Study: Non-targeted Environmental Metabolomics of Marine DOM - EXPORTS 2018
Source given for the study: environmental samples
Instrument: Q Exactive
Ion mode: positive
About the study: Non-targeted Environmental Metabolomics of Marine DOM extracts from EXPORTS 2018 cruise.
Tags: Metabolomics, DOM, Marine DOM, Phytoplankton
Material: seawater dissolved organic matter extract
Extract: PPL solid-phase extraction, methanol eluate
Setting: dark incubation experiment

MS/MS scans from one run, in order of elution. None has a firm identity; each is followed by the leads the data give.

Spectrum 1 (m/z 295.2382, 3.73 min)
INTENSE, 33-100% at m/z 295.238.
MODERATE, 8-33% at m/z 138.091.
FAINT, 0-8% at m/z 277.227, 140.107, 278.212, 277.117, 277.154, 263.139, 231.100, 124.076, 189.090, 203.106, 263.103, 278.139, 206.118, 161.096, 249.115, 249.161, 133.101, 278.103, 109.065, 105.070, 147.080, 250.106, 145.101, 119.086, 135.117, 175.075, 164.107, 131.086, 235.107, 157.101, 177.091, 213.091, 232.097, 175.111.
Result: Tentative composition C17H31N2O2+. (p = 0.75).
Peak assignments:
m/z 295.238 C17H31N2O2+ (precursor)
m/z 278.212 C17H28NO2+ (NH3 lost)
m/z 277.227 C17H29N2O+ (H2O lost)
m/z 164.107 C10H14NO+
m/z 161.096 C11H13O+
m/z 157.101 C12H13+
m/z 147.080 C10H11O+
m/z 145.101 C11H13+
m/z 140.107 C8H14NO+
m/z 138.091 C8H12NO+
m/z 135.117 C10H15+
m/z 133.101 C10H13+
m/z 131.086 C10H11+
m/z 124.076 C7H10NO+
m/z 119.086 C9H11+
m/z 109.065 C7H9O+
m/z 105.070 C8H9+

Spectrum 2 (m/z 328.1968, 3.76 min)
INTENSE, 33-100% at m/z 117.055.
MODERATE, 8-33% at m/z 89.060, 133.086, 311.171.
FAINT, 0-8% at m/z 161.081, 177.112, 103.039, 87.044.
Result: Likely COC(=O)COCCOCCOCCOCCOCCO (C13H26O8, [M+NH4]+). (p = 0.73).
Peak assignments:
m/z 311.171 C13H27O8+ (NH3 lost)
m/z 177.112 C8H17O4+ (piece *CCOCCOCCOCCO)
m/z 161.081 C7H13O4+
m/z 133.086 C6H13O3+ (piece *CCOCCOCCO)
m/z 117.055 C5H9O3+
m/z 89.060 C4H9O2+ (piece *CCOCCO)
Possible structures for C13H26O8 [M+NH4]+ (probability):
0.73 COC(=O)COCCOCCOCCOCCOCCO
0.27 not listed

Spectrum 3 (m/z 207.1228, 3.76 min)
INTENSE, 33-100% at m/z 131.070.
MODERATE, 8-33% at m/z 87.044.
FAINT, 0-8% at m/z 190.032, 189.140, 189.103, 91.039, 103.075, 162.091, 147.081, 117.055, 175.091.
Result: Tentative composition C9H19O5+. (p = 0.79).
Peak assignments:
m/z 131.070 C6H11O3+ (C3H8O2 lost)
m/z 87.044 C4H7O2+
Possible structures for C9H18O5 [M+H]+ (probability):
0.13 2-(2-hydroxypropoxy)propyl 2-hydroxypropanoate, CC(O)COC(C)COC(=O)C(C)O
0.05 CC(O)COCC(C)OC(=O)C(C)O (in silico)
0.82 not listed

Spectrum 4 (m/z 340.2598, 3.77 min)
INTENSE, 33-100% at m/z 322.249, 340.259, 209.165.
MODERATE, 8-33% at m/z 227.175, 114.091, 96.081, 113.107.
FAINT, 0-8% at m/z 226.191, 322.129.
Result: Likely O=C1CCCCCNC(=O)CCCCCNC(=O)CCCCCN1 (C18H33N3O3, [M+H]+). (p = 0.75).
Peak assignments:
m/z 340.259 C18H34N3O3+ (precursor)
m/z 322.249 C18H32N3O2+ (H2O lost)
m/z 227.175 C12H23N2O2+
m/z 226.191 C12H24N3O+
m/z 209.165 C12H21N2O+
m/z 114.091 C6H12NO+
m/z 113.107 C6H13N2+
m/z 96.081 C6H10N+
Possible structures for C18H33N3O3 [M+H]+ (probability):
0.75 O=C1CCCCCNC(=O)CCCCCNC(=O)CCCCCN1
0.25 not listed

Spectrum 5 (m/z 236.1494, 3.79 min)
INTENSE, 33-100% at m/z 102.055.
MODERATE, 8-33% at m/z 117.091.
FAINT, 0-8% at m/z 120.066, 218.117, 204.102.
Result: Tentative composition C10H22NO5+. Class: Carboxylic acids and derivatives. (p = 0.67).
Peak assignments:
m/z 117.091 C6H13O2+
m/z 102.055 C4H8NO2+

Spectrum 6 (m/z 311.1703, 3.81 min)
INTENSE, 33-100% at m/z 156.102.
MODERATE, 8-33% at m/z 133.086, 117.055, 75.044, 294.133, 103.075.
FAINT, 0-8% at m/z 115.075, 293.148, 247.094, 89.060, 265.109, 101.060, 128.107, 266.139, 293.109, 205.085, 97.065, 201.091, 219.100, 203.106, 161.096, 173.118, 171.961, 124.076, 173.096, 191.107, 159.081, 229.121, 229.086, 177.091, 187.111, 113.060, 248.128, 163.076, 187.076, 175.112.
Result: The ion is C13H27O8+. A better scan would help confirm this. Much of the strong signal is not assigned to this ion.

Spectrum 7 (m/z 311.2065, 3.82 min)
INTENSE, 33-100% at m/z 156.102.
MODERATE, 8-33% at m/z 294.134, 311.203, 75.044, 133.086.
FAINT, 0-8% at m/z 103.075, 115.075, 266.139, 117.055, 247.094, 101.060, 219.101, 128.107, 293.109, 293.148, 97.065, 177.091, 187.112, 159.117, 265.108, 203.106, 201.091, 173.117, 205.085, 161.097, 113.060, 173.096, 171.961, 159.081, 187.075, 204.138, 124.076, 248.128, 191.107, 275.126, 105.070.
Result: The ion is C14H31O7+. A better scan would help confirm this. Much of the strong signal is not assigned to this ion.

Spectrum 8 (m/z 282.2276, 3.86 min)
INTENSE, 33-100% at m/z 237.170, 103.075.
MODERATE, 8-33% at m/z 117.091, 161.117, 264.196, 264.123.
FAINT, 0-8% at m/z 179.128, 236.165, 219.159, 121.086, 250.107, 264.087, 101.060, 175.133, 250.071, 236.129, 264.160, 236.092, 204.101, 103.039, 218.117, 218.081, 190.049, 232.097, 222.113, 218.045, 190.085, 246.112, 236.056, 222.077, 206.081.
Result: Likely formula C13H28O5 ([M+NH4]+, ion C13H32NO5+). (p = 0.74).
Peak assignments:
m/z 237.170 C11H25O5+ (C2H7N lost)
m/z 219.159 C11H23O4+ (C2H9NO lost)
m/z 179.128 C8H19O4+
m/z 121.086 C5H13O3+
m/z 117.091 C6H13O2+
m/z 103.075 C5H11O2+
m/z 101.060 C5H9O2+

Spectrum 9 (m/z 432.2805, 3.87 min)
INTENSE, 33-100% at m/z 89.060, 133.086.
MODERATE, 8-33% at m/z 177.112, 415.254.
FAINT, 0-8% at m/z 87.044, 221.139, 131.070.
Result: Likely Nonaethylene glycol, OCCOCCOCCOCCOCCOCCOCCOCCOCCO (C18H38O10, [M+NH4]+). (p = 0.88).
Peak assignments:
m/z 415.254 C18H39O10+ (NH3 lost)
m/z 177.112 C8H17O4+ (piece *CCOCCOCCOCCO)
m/z 133.086 C6H13O3+ (piece *CCOCCOCCO)
m/z 89.060 C4H9O2+ (piece *CCOCCO)
m/z 87.044 C4H7O2+
Possible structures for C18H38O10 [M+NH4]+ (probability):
0.88 Nonaethylene glycol, OCCOCCOCCOCCOCCOCCOCCOCCOCCO
0.12 not listed

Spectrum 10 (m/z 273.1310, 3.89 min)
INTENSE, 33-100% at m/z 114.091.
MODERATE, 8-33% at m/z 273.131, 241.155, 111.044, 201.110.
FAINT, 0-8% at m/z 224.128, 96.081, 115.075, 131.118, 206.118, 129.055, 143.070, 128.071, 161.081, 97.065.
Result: The ion is C11H22NaO6+. This ion alone may not settle the call. Much of the strong signal is not assigned to this ion.

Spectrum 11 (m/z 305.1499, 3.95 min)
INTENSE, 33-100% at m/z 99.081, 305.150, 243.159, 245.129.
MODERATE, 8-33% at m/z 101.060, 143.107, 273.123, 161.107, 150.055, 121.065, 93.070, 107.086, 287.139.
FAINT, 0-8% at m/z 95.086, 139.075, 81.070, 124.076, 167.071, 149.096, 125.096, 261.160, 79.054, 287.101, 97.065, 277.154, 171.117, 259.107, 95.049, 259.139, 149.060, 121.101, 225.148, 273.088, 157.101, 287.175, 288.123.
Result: Tentative composition C16H21N2O4+. (p = 0.75).
Peak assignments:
m/z 305.150 C16H21N2O4+ (precursor)
m/z 287.139 C16H19N2O3+ (H2O lost)
m/z 273.123 C15H17N2O3+ (CH4O lost)
m/z 245.129 C14H17N2O2+ (C2H4O2 lost)
m/z 167.071 C9H11O3+
m/z 161.107 C10H13N2+
m/z 150.055 C8H8NO2+
m/z 149.096 C10H13O+
m/z 143.107 C8H15O2+
m/z 139.075 C8H11O2+
m/z 125.096 C8H13O+
m/z 124.076 C7H10NO+
m/z 121.065 C8H9O+
m/z 107.086 C8H11+
m/z 101.060 C5H9O2+
m/z 99.081 C6H11O+
m/z 95.086 C7H11+
m/z 93.070 C7H9+
m/z 81.070 C6H9+

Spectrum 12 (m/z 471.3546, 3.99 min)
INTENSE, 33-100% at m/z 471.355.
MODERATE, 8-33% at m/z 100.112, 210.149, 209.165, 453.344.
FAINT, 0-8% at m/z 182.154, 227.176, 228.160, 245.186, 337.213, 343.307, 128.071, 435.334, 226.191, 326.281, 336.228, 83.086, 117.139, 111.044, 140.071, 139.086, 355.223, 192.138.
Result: Tentatively NCCCCCCNC(=O)CCCCC(=O)NCCCCCCNC(=O)CCCCC(=O)O or a related isomer (C24H46N4O5, [M+H]+). (p = 0.52).
Peak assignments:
m/z 471.355 C24H47N4O5+ (precursor)
m/z 453.344 C24H45N4O4+ (H2O lost)
m/z 435.334 C24H43N4O3+ (2 H2O lost)
m/z 343.307 C18H39N4O2+
m/z 326.281 C18H36N3O2+
m/z 245.186 C12H25N2O3+
m/z 228.160 C12H22NO3+
m/z 227.176 C12H23N2O2+
m/z 226.191 C12H24N3O+
m/z 210.149 C12H20NO2+
m/z 209.165 C12H21N2O+
m/z 182.154 C11H20NO+
m/z 128.071 C6H10NO2+
m/z 117.139 C6H17N2+
m/z 100.112 C6H14N+
m/z 83.086 C6H11+
Possible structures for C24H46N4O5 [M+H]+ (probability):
0.40 NCCCCCCNC(=O)CCCCC(=O)NCCCCCCNC(=O)CCCCC(=O)O
0.60 not listed

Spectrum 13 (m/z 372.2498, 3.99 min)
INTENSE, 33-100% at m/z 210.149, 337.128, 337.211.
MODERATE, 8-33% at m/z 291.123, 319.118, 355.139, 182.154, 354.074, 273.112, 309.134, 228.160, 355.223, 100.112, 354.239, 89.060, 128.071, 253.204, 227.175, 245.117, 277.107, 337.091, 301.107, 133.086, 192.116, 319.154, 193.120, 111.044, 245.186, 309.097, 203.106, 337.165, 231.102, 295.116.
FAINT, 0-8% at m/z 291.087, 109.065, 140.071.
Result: The ion is C18H34N3O5+. A better scan would help confirm this.

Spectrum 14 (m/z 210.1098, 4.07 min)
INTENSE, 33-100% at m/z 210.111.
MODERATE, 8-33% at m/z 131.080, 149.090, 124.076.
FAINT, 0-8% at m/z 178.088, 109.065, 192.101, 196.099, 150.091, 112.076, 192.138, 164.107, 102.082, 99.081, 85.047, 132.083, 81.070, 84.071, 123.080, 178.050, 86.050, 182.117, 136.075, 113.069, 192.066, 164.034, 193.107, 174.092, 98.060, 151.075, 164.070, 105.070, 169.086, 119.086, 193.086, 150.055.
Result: The ion is C9H17NNaO3+. This ion alone may not settle the call.

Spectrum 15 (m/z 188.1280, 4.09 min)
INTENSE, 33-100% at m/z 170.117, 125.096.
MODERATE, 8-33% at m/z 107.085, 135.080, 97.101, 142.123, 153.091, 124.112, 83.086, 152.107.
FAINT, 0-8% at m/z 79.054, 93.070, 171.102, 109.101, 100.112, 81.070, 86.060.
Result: Tentatively 9-amino-9-oxononanoic acid, NC(=O)CCCCCCCC(=O)O (C9H17NO3, [M+H]+). (p = 0.53).
Peak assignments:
m/z 170.117 C9H16NO2+ (H2O lost)
m/z 153.091 C9H13O2+ (H2O + NH3 lost)
m/z 152.107 C9H14NO+ (2 H2O lost)
m/z 142.123 C8H16NO+ (CH2O2 lost)
m/z 135.080 C9H11O+ (2 H2O + NH3 lost)
m/z 125.096 C8H13O+ (CH5NO2 lost)
m/z 124.112 C8H14N+ (CH2O2 + H2O lost)
m/z 107.085 C8H11+ (CH7NO3 lost)
m/z 97.101 C7H13+ (C2H5NO3 lost)
m/z 93.070 C7H9+ (C2H9NO3 lost)
m/z 83.086 C6H11+
m/z 79.054 C6H7+
Possible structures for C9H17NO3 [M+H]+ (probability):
0.53 9-amino-9-oxononanoic acid, NC(=O)CCCCCCCC(=O)O
0.07 8-amino-7-oxononanoic acid, CC(N)C(=O)CCCCCC(=O)O
0.05 8-amino-2-methyl-8-oxooctanoic acid, CC(CCCCCC(N)=O)C(=O)O
0.35 not listed

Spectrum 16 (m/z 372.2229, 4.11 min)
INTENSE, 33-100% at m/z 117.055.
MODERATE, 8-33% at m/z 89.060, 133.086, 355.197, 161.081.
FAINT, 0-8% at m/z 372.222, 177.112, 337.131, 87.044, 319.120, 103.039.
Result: Likely COC(=O)COCCOCCOCCOCCOCCOCCO (C15H30O9, [M+NH4]+). (p = 0.73).
Peak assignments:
m/z 372.222 C15H34NO9+ (precursor)
m/z 355.197 C15H31O9+ (NH3 lost)
m/z 177.112 C8H17O4+ (piece *CCOCCOCCOCCO)
m/z 161.081 C7H13O4+
m/z 133.086 C6H13O3+ (piece *CCOCCOCCO)
m/z 117.055 C5H9O3+
m/z 89.060 C4H9O2+ (piece *CCOCCO)
Possible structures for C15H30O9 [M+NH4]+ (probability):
0.73 COC(=O)COCCOCCOCCOCCOCCOCCO
0.05 O=C(O)CCOCCOCCOCCOCCOCCOCCO
0.22 not listed
